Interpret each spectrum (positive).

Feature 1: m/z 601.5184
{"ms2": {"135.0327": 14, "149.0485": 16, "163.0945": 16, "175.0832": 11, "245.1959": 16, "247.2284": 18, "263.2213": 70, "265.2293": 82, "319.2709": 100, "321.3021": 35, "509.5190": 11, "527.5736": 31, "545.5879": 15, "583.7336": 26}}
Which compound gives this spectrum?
Ion formula probably C39H69O4+. This scan alone may not settle the call. It comes off at 66.1 min.

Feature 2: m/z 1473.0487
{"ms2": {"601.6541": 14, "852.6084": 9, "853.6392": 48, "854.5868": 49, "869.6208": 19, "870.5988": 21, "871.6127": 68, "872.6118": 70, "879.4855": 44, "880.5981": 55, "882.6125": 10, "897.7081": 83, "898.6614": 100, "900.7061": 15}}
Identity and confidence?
Ion formula probably C81H152NO17P2+. This scan alone may not settle the call. Some main peaks are unassigned, so the spectrum may be mixed. It comes off at 66.1 min.

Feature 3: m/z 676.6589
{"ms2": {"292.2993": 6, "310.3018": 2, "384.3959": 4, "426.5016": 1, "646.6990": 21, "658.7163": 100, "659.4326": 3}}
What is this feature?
Reads as inorganic or metal-containing ion. It comes off at 66.3 min.

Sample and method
Species: Homo sapiens
MS platform: LTQ Orbitrap Velos
Preparation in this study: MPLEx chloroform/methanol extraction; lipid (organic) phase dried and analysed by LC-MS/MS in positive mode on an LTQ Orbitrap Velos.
Method: lipidomics, positive mode
Time: 18 hours
Treatment: MERS-CoV delta16 mutant infection
Material: Calu-3 2B4 cells
Dataset: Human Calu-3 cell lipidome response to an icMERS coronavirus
